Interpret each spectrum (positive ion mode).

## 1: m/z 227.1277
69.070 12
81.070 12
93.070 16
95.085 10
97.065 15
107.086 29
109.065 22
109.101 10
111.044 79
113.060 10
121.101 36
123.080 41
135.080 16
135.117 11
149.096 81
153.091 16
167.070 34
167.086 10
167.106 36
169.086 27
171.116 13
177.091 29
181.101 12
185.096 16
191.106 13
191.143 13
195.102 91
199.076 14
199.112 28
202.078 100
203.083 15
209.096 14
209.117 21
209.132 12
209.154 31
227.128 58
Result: C12H19O4+; most likely C12H18O4 as [M+H]+. No structure assigned. This scan alone may not settle the call. Retention time: 7.1 min.
Peak formulas, by exact mass: 227.128 C12H19O4+ precursor; 209.117 C12H17O3+ loss of H2O; 195.102 C11H15O3+ loss of CH4O; 191.106 C12H15O2+ loss of 2 H2O; 177.091 C11H13O2+ loss of CH6O2; 169.086 C9H13O3+ loss of C3H6O; 167.106 C10H15O2+ loss of C2H4O2; 167.070 C9H11O3+ loss of C3H8O; 153.091 C9H13O2+ loss of C3H6O2; 149.096 C10H13O+ loss of C2H6O3; 135.117 C10H15+ loss of C2H4O4; 135.080 C9H11O+ loss of C3H8O3; 123.080 C8H11O+ loss of C4H8O3; 121.101 C9H13+ loss of C3H6O4; 113.060 C6H9O2+ loss of C6H10O2; 111.044 C6H7O2+ loss of C6H12O2; 109.101 C8H13+ loss of C4H6O4; 109.065 C7H9O+ loss of C5H10O3; 107.086 C8H11+ loss of C4H8O4; 97.065 C6H9O+ loss of C6H10O3; 95.085 C7H11+ loss of C5H8O4; 93.070 C7H9+ loss of C5H10O4; 81.070 C6H9+ loss of C6H10O4; 69.070 C5H9+ loss of C7H10O4

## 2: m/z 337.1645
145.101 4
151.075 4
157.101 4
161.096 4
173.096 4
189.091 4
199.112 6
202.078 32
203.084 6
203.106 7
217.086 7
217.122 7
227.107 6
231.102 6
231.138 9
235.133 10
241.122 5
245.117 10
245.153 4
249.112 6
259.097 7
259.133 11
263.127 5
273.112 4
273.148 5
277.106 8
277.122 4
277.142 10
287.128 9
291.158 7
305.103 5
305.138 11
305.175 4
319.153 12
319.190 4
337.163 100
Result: C18H25O6+; most likely C18H24O6 as [M+H]+. No structure assigned. Retention time: 7.1 min.
Peak formulas, by exact mass: 337.163 C18H25O6+ precursor; 305.138 C17H21O5+ loss of CH4O; 287.128 C17H19O4+ loss of CH6O2; 273.148 C17H21O3+ loss of CH2O2 + H2O; 273.112 C16H17O4+ loss of C2H8O2; 263.127 C15H19O4+ loss of C3H6O2; 259.133 C16H19O3+ loss of C2H6O3; 259.097 C15H15O4+ loss of C3H10O2; 249.112 C14H17O4+ loss of C4H8O2; 245.153 C16H21O2+ loss of C2H4O4; 245.117 C15H17O3+ loss of C3H8O3; 241.122 C16H17O2+ loss of C2H8O4; 235.133 C14H19O3+ loss of C4H6O3; 231.138 C15H19O2+ loss of C3H6O4; 231.102 C14H15O3+ loss of C4H10O3; 227.107 C15H15O2+ loss of C3H10O4; 217.122 C14H17O2+ loss of C4H8O4; 217.086 C13H13O3+ loss of C5H12O3; 203.106 C13H15O2+ loss of C5H10O4; 199.112 C14H15O+ loss of C4H10O5; 189.091 C12H13O2+ loss of C6H12O4; 173.096 C12H13O+ loss of C6H12O5; 161.096 C11H13O+ loss of C7H12O5; 157.101 C12H13+ loss of C6H12O6; 151.075 C9H11O2+ loss of C9H14O4; 145.101 C11H13+ loss of C7H12O6

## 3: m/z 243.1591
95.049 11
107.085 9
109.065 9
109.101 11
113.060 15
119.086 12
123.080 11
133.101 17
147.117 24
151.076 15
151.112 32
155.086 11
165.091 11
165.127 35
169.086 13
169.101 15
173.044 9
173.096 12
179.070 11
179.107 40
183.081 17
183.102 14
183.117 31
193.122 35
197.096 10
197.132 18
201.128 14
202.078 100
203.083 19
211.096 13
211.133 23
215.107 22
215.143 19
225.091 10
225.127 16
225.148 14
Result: Ion formula probably C13H23O4+. Retention time: 7.1 min.
Peak formulas, by exact mass: 225.148 C13H21O3+ loss of H2O; 211.133 C12H19O3+ loss of CH4O; 193.122 C12H17O2+ loss of CH6O2; 183.102 C10H15O3+ loss of C3H8O; 179.107 C11H15O2+ loss of C2H8O2; 173.096 C12H13O+ loss of CH10O3; 169.086 C9H13O3+ loss of C4H10O; 165.127 C11H17O+ loss of C2H6O3; 165.091 C10H13O2+ loss of C3H10O2; 155.086 C12H11+ loss of CH12O4; 151.112 C10H15O+ loss of C3H8O3; 147.117 C11H15+ loss of C2H8O4; 133.101 C10H13+ loss of C3H10O4; 123.080 C8H11O+ loss of C5H12O3; 119.086 C9H11+ loss of C4H12O4; 113.060 C6H9O2+ loss of C7H14O2; 109.101 C8H13+ loss of C5H10O4; 109.065 C7H9O+ loss of C6H14O3; 107.085 C8H11+ loss of C5H12O4; 95.049 C6H7O+ loss of C7H16O3

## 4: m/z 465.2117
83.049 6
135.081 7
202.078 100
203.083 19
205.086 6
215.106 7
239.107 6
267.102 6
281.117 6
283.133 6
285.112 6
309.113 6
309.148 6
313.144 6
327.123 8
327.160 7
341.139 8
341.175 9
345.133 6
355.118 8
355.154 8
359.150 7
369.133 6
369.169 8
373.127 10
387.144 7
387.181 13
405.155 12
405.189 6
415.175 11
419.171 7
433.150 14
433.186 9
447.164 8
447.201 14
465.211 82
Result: Ion formula probably C24H33O9+. This ion alone may not settle the call. Retention time: 7.1 min.
Peak formulas, by exact mass: 465.211 C24H33O9+ precursor; 447.201 C24H31O8+ loss of H2O; 433.186 C23H29O8+ loss of CH4O; 415.175 C23H27O7+ loss of CH6O2; 405.155 C21H25O8+ loss of C3H8O; 387.181 C22H27O6+ loss of C2H6O3; 387.144 C21H23O7+ loss of C3H10O2; 369.169 C22H25O5+ loss of C2H8O4; 369.133 C21H21O6+ loss of C3H12O3; 359.150 C20H23O6+ loss of C4H10O3; 355.154 C21H23O5+ loss of C3H10O4; 345.133 C19H21O6+ loss of C5H12O3; 341.175 C21H25O4+ loss of C3H8O5; 327.160 C20H23O4+ loss of C4H10O5; 313.144 C19H21O4+ loss of C5H12O5; 285.112 C17H17O4+ loss of C7H16O5; 283.133 C18H19O3+ loss of C6H14O6; 239.107 C16H15O2+; 215.106 C14H15O2+; 135.081 C9H11O+; 83.049 C5H7O+

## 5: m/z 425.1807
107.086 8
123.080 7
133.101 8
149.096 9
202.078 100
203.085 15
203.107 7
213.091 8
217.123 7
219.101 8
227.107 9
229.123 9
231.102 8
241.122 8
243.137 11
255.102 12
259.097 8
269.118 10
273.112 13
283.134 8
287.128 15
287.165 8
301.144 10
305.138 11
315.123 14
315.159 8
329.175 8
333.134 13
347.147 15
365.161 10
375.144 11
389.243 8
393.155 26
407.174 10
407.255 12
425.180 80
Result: C21H29O9+; most likely C21H28O9 as [M+H]+. No structure assigned. Retention time: 7.2 min.
Peak formulas, by exact mass: 425.180 C21H29O9+ precursor; 393.155 C20H25O8+ loss of CH4O; 375.144 C20H23O7+ loss of CH6O2; 333.134 C18H21O6+ loss of C3H8O3; 329.175 C20H25O4+ loss of CH4O5; 315.159 C19H23O4+ loss of C2H6O5; 315.123 C18H19O5+ loss of C3H10O4; 305.138 C17H21O5+ loss of C4H8O4; 301.144 C18H21O4+ loss of C3H8O5; 287.128 C17H19O4+ loss of C4H10O5; 283.134 C18H19O3+ loss of C3H10O6; 273.112 C16H17O4+ loss of C5H12O5; 259.097 C15H15O4+ loss of C6H14O5; 243.137 C16H19O2+ loss of C5H10O7; 241.122 C16H17O2+ loss of C5H12O7; 231.102 C14H15O3+ loss of C7H14O6; 229.123 C15H17O2+ loss of C6H12O7; 227.107 C15H15O2+ loss of C6H14O7; 219.101 C13H15O3+; 217.123 C14H17O2+; 213.091 C14H13O2+; 203.107 C13H15O2+; 149.096 C10H13O+; 133.101 C10H13+; 123.080 C8H11O+; 107.086 C8H11+

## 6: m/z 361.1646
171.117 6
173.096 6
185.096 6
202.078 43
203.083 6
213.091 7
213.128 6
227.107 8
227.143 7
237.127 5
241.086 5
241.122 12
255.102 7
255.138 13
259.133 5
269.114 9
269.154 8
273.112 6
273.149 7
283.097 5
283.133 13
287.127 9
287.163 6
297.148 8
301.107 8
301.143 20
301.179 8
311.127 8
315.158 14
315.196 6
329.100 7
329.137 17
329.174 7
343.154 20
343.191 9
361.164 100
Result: C20H25O6+; most likely C20H24O6 as [M+H]+. No structure assigned. Retention time: 7.2 min.
Peak formulas, by exact mass: 361.164 C20H25O6+ precursor; 343.154 C20H23O5+ loss of H2O; 315.158 C19H23O4+ loss of CH2O2; 311.127 C19H19O4+ loss of CH6O2; 301.143 C18H21O4+ loss of C2H4O2; 301.107 C17H17O5+ loss of C3H8O; 297.148 C19H21O3+ loss of CH2O2 + H2O; 287.163 C18H23O3+ loss of C2H2O3; 287.127 C17H19O4+ loss of C3H6O2; 283.133 C18H19O3+ loss of C2H6O3; 283.097 C17H15O4+ loss of C3H10O2; 273.149 C17H21O3+ loss of C3H4O3; 273.112 C16H17O4+ loss of C4H8O2; 269.154 C18H21O2+ loss of C2H4O4; 259.133 C16H19O3+ loss of C4H6O3; 255.138 C17H19O2+ loss of C3H6O4; 255.102 C16H15O3+ loss of C4H10O3; 241.122 C16H17O2+ loss of C4H8O4; 241.086 C15H13O3+ loss of C5H12O3; 237.127 C17H17O+ loss of C3H8O5; 227.143 C16H19O+ loss of C4H6O5; 227.107 C15H15O2+ loss of C5H10O4; 213.128 C15H17O+ loss of C5H8O5; 213.091 C14H13O2+ loss of C6H12O4; 185.096 C13H13O+ loss of C7H12O5; 173.096 C12H13O+ loss of C8H12O5; 171.117 C13H15+ loss of C7H10O6

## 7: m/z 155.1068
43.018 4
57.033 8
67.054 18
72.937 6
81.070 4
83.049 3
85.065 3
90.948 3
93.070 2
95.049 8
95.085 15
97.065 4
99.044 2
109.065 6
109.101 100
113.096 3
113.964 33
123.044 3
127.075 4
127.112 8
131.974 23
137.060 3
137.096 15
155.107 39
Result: C9H15O2+; most likely C9H14O2 as [M+H]+. No structure assigned. Retention time: 7.2 min.
Peak formulas, by exact mass: 155.107 C9H15O2+ precursor; 137.096 C9H13O+ loss of H2O; 127.112 C8H15O+ loss of CO; 127.075 C7H11O2+ loss of C2H4; 109.101 C8H13+ loss of CH2O2; 109.065 C7H9O+ loss of C2H6O; 95.085 C7H11+ loss of C2H4O2; 95.049 C6H7O+ loss of C3H8O; 67.054 C5H7+ loss of C4H8O2; 57.033 C3H5O+ loss of C6H10O; 43.018 C2H3O+ loss of C7H12O
Candidates for C9H14O2 [M+H]+, with the chance of each: 0.06 4-Oxo-2-nonenal, CCCCCC(=O)C=CC=O; 0.06 5-pentyl-3H-furan-2-one, CCCCCC1=CCC(=O)O1; 0.03 2-propan-2-ylcyclohexane-1,4-dione, CC(C)C1CC(=O)CCC1=O; 0.85 other

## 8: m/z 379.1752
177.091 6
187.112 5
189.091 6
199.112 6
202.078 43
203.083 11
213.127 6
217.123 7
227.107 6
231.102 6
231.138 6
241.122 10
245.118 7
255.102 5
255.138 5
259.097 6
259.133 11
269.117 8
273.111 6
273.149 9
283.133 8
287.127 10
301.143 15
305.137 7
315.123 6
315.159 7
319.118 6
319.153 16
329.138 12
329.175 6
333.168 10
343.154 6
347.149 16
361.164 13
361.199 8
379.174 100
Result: C20H27O7+; most likely C20H26O7 as [M+H]+. No structure assigned. Retention time: 7.3 min.
Peak formulas, by exact mass: 379.174 C20H27O7+ precursor; 361.164 C20H25O6+ loss of H2O; 347.149 C19H23O6+ loss of CH4O; 343.154 C20H23O5+ loss of 2 H2O; 329.138 C19H21O5+ loss of CH6O2; 319.118 C17H19O6+ loss of C3H8O; 315.159 C19H23O4+ loss of CH2O2 + H2O; 315.123 C18H19O5+ loss of C2H8O2; 301.143 C18H21O4+ loss of C2H6O3; 287.127 C17H19O4+ loss of C3H8O3; 283.133 C18H19O3+ loss of C2H8O4; 273.149 C17H21O3+ loss of C3H6O4; 273.111 C16H17O4+ loss of C4H10O3; 269.117 C17H17O3+ loss of C3H10O4; 259.133 C16H19O3+ loss of C4H8O4; 259.097 C15H15O4+ loss of C5H12O3; 255.138 C17H19O2+ loss of C3H8O5; 245.118 C15H17O3+ loss of C5H10O4; 241.122 C16H17O2+ loss of C4H10O5; 231.138 C15H19O2+ loss of C5H8O5; 231.102 C14H15O3+ loss of C6H12O4; 227.107 C15H15O2+ loss of C5H12O5; 217.123 C14H17O2+ loss of C6H10O5; 213.127 C15H17O+ loss of C5H10O6; 199.112 C14H15O+ loss of C6H12O6; 189.091 C12H13O2+ loss of C8H14O5; 187.112 C13H15O+ loss of C7H12O6; 177.091 C11H13O2+

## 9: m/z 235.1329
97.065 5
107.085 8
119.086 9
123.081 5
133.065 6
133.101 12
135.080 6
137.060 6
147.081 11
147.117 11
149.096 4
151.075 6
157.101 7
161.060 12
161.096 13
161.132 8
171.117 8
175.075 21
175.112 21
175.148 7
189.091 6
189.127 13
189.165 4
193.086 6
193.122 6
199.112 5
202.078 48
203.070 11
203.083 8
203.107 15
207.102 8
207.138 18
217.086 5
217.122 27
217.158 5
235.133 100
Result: C14H19O3+; most likely C14H18O3 as [M+H]+. No structure assigned. Retention time: 7.3 min.
Peak formulas, by exact mass: 235.133 C14H19O3+ precursor; 217.122 C14H17O2+ loss of H2O; 207.138 C13H19O2+ loss of CO; 207.102 C12H15O3+ loss of C2H4; 203.107 C13H15O2+ loss of CH4O; 199.112 C14H15O+ loss of 2 H2O; 193.122 C12H17O2+ loss of C2H2O; 193.086 C11H13O3+ loss of C3H6; 189.127 C13H17O+ loss of CH2O2; 189.091 C12H13O2+ loss of C2H6O; 175.112 C12H15O+ loss of C2H4O2; 175.075 C11H11O2+ loss of C3H8O; 171.117 C13H15+ loss of CH2O2 + H2O; 161.132 C12H17+ loss of C2H2O3; 161.096 C11H13O+ loss of C3H6O2; 161.060 C10H9O2+ loss of C4H10O; 157.101 C12H13+ loss of C2H6O3; 151.075 C9H11O2+ loss of C5H8O; 149.096 C10H13O+ loss of C4H6O2; 147.117 C11H15+ loss of C3H4O3; 147.081 C10H11O+ loss of C4H8O2; 137.060 C8H9O2+ loss of C6H10O; 135.080 C9H11O+ loss of C5H8O2; 133.101 C10H13+ loss of C4H6O3; 133.065 C9H9O+ loss of C5H10O2; 123.081 C8H11O+ loss of C6H8O2; 119.086 C9H11+ loss of C5H8O3; 107.085 C8H11+ loss of C6H8O3; 97.065 C6H9O+ loss of C8H10O2

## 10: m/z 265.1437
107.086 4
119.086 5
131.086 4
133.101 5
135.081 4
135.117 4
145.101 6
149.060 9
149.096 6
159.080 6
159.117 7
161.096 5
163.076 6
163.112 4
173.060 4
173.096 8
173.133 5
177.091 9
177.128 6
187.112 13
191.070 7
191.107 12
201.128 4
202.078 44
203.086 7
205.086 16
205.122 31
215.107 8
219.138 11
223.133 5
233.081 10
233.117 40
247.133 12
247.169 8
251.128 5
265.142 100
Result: Composition C15H21O4+; not identified further. Retention time: 7.4 min.
Peak formulas, by exact mass: 265.142 C15H21O4+ precursor; 251.128 C14H19O4+ loss of CH2; 247.133 C15H19O3+ loss of H2O; 233.117 C14H17O3+ loss of CH4O; 223.133 C13H19O3+ loss of C2H2O; 219.138 C14H19O2+ loss of CH2O2; 215.107 C14H15O2+ loss of CH6O2; 205.122 C13H17O2+ loss of C2H4O2; 205.086 C12H13O3+ loss of C3H8O; 201.128 C14H17O+ loss of CH2O2 + H2O; 191.107 C12H15O2+ loss of C3H6O2; 191.070 C11H11O3+ loss of C4H10O; 187.112 C13H15O+ loss of C2H6O3; 177.128 C12H17O+ loss of C3H4O3; 177.091 C11H13O2+ loss of C4H8O2; 173.133 C13H17+ loss of C2H4O4; 173.096 C12H13O+ loss of C3H8O3; 163.112 C11H15O+ loss of C4H6O3; 163.076 C10H11O2+ loss of C5H10O2; 161.096 C11H13O+ loss of C4H8O3; 159.117 C12H15+ loss of C3H6O4; 159.080 C11H11O+ loss of C4H10O3; 149.096 C10H13O+ loss of C5H8O3; 149.060 C9H9O2+ loss of C6H12O2; 145.101 C11H13+ loss of C4H8O4; 135.117 C10H15+ loss of C5H6O4; 135.081 C9H11O+ loss of C6H10O3; 133.101 C10H13+ loss of C5H8O4; 131.086 C10H11+ loss of C5H10O4; 119.086 C9H11+ loss of C6H10O4; 107.086 C8H11+ loss of C7H10O4

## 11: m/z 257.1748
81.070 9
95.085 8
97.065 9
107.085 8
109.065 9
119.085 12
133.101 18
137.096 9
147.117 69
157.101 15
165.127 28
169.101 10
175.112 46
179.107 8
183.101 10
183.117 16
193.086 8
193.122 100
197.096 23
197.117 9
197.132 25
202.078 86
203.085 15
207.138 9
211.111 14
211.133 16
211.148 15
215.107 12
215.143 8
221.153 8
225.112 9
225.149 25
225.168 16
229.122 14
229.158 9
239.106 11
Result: C14H25O4+; most likely C14H24O4 as [M+H]+. No structure assigned. Retention time: 7.5 min.
Peak formulas, by exact mass: 225.149 C13H21O3+ loss of CH4O; 221.153 C14H21O2+ loss of 2 H2O; 211.133 C12H19O3+ loss of C2H6O; 207.138 C13H19O2+ loss of CH6O2; 197.117 C11H17O3+ loss of C3H8O; 193.122 C12H17O2+ loss of C2H8O2; 183.101 C10H15O3+ loss of C4H10O; 179.107 C11H15O2+ loss of C3H10O2; 175.112 C12H15O+ loss of C2H10O3; 169.101 C13H13+ loss of CH12O4; 165.127 C11H17O+ loss of C3H8O3; 157.101 C12H13+ loss of C2H12O4; 147.117 C11H15+ loss of C3H10O4; 137.096 C9H13O+ loss of C5H12O3; 133.101 C10H13+ loss of C4H12O4; 119.085 C9H11+ loss of C5H14O4; 109.065 C7H9O+ loss of C7H16O3; 107.085 C8H11+ loss of C6H14O4; 97.065 C6H9O+ loss of C8H16O3; 95.085 C7H11+ loss of C7H14O4; 81.070 C6H9+ loss of C8H16O4

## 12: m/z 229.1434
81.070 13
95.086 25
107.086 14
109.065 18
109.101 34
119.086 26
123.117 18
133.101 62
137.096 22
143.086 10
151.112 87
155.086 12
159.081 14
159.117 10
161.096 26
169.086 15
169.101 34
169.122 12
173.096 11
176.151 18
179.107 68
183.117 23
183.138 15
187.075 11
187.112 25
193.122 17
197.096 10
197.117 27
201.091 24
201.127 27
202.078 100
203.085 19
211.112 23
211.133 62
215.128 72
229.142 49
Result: C12H21O4+; most likely C12H20O4 as [M+H]+. No structure assigned. Retention time: 7.5 min.
Peak formulas, by exact mass: 229.142 C12H21O4+ precursor; 215.128 C11H19O4+ loss of CH2; 211.133 C12H19O3+ loss of H2O; 197.117 C11H17O3+ loss of CH4O; 193.122 C12H17O2+ loss of 2 H2O; 183.138 C11H19O2+ loss of CH2O2; 179.107 C11H15O2+ loss of CH6O2; 169.122 C10H17O2+ loss of C2H4O2; 169.086 C9H13O3+ loss of C3H8O; 161.096 C11H13O+ loss of CH8O3; 159.081 C11H11O+ loss of CH10O3; 151.112 C10H15O+ loss of C2H6O3; 143.086 C11H11+ loss of CH10O4; 137.096 C9H13O+ loss of C3H8O3; 133.101 C10H13+ loss of C2H8O4; 123.117 C9H15+ loss of C3H6O4; 119.086 C9H11+ loss of C3H10O4; 109.101 C8H13+ loss of C4H8O4; 109.065 C7H9O+ loss of C5H12O3; 107.086 C8H11+ loss of C4H10O4; 95.086 C7H11+ loss of C5H10O4; 81.070 C6H9+ loss of C6H12O4

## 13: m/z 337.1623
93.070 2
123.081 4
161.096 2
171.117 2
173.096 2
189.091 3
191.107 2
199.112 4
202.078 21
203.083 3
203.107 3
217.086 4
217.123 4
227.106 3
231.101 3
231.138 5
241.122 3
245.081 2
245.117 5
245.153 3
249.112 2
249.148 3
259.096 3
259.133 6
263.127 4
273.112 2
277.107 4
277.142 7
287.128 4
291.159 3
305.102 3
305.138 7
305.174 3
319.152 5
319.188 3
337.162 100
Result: Ion formula probably C16H26NaO6+. This ion alone may not settle the call. Retention time: 7.5 min.
Peak formulas, by exact mass: 337.162 C16H26NaO6+ precursor; 319.152 C16H24NaO5+ loss of H2O; 263.127 C15H19O4+ loss of CH7NaO2; 259.133 C16H19O3+ loss of H7NaO3; 249.148 C15H21O3+ loss of CH5NaO3; 249.112 C14H17O4+ loss of C2H9NaO2; 245.153 C16H21O2+ loss of H5NaO4; 245.117 C15H17O3+ loss of CH9NaO3; 241.122 C16H17O2+ loss of H9NaO4; 231.138 C15H19O2+ loss of CH7NaO4; 231.101 C14H15O3+ loss of C2H11NaO3; 227.106 C15H15O2+ loss of CH11NaO4; 217.123 C14H17O2+ loss of C2H9NaO4; 217.086 C13H13O3+ loss of C3H13NaO3; 203.107 C13H15O2+ loss of C3H11NaO4; 199.112 C14H15O+ loss of C2H11NaO5; 191.107 C12H15O2+ loss of C4H11NaO4; 173.096 C12H13O+ loss of C4H13NaO5; 171.117 C13H15+ loss of C3H11NaO6; 161.096 C11H13O+ loss of C5H13NaO5; 123.081 C8H11O+; 93.070 C7H9+

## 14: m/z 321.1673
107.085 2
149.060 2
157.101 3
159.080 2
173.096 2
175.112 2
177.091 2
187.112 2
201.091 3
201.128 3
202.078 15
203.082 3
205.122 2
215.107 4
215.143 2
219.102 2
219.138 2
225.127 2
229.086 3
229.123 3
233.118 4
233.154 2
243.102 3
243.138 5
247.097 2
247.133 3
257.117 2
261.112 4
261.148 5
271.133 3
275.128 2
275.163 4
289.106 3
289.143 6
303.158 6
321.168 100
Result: Composition C16H26NaO5+; not identified further. This ion alone may not settle the call. Retention time: 7.5 min.
Peak formulas, by exact mass: 321.168 C16H26NaO5+ precursor; 261.148 C16H21O3+ loss of H5NaO2; 247.133 C15H19O3+ loss of CH7NaO2; 243.138 C16H19O2+ loss of H7NaO3; 233.154 C15H21O2+ loss of CH5NaO3; 233.118 C14H17O3+ loss of C2H9NaO2; 229.123 C15H17O2+ loss of CH9NaO3; 225.127 C16H17O+ loss of H9NaO4; 219.138 C14H19O2+ loss of C2H7NaO3; 219.102 C13H15O3+ loss of C3H11NaO2; 215.143 C15H19O+ loss of CH7NaO4; 215.107 C14H15O2+ loss of C2H11NaO3; 205.122 C13H17O2+ loss of C3H9NaO3; 201.128 C14H17O+ loss of C2H9NaO4; 201.091 C13H13O2+ loss of C3H13NaO3; 187.112 C13H15O+ loss of C3H11NaO4; 177.091 C11H13O2+ loss of C5H13NaO3; 175.112 C12H15O+ loss of C4H11NaO4; 173.096 C12H13O+ loss of C4H13NaO4; 159.080 C11H11O+ loss of C5H15NaO4; 157.101 C12H13+ loss of C4H13NaO5; 149.060 C9H9O2+ loss of C7H17NaO3; 107.085 C8H11+

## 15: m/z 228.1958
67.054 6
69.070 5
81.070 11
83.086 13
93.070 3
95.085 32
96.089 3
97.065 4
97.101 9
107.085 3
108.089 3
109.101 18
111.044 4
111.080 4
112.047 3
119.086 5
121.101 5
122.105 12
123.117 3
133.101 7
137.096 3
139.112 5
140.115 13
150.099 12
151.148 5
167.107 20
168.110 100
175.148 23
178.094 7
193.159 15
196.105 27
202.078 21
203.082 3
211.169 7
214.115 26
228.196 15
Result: C13H26NO2+; most likely C13H22O2 as [M+NH4]+. No structure assigned. Much of the strong signal is not assigned to this ion. Retention time: 7.6 min.

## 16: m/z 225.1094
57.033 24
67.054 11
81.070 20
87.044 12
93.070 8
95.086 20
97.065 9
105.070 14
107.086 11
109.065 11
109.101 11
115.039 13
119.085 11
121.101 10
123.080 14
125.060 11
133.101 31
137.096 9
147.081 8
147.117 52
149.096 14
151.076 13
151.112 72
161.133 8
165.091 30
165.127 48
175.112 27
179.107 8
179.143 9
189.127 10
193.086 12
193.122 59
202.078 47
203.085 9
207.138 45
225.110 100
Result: C10H18NaO4+; most likely C10H18O4 as [M+Na]+. No structure assigned. Retention time: 7.6 min.
Peak formulas, by exact mass: 225.110 C10H18NaO4+ precursor; 165.091 C10H13O2+ loss of H5NaO2; 151.112 C10H15O+ loss of H3NaO3; 151.076 C9H11O2+ loss of CH7NaO2; 149.096 C10H13O+ loss of H5NaO3; 147.081 C10H11O+ loss of H7NaO3; 137.096 C9H13O+ loss of CH5NaO3; 133.101 C10H13+ loss of H5NaO4; 125.060 C7H9O2+ loss of C3H9NaO2; 123.080 C8H11O+ loss of C2H7NaO3; 121.101 C9H13+ loss of CH5NaO4; 119.085 C9H11+ loss of CH7NaO4; 115.039 C5H7O3+ loss of C5H11NaO; 109.101 C8H13+ loss of C2H5NaO4; 109.065 C7H9O+ loss of C3H9NaO3; 107.086 C8H11+ loss of C2H7NaO4; 105.070 C8H9+ loss of C2H9NaO4; 97.065 C6H9O+ loss of C4H9NaO3; 95.086 C7H11+ loss of C3H7NaO4; 93.070 C7H9+ loss of C3H9NaO4; 87.044 C4H7O2+ loss of C6H11NaO2; 81.070 C6H9+ loss of C4H9NaO4; 67.054 C5H7+ loss of C5H11NaO4; 57.033 C3H5O+ loss of C7H13NaO3

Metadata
Listed for the study as a whole: Synechococcus, environmental samples
Instrument: Orbitrap Exploris 480
Material: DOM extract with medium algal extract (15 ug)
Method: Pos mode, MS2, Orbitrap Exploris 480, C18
Dataset: DOM Interlab Ring Trial LCMS - Lab 26
MassIVE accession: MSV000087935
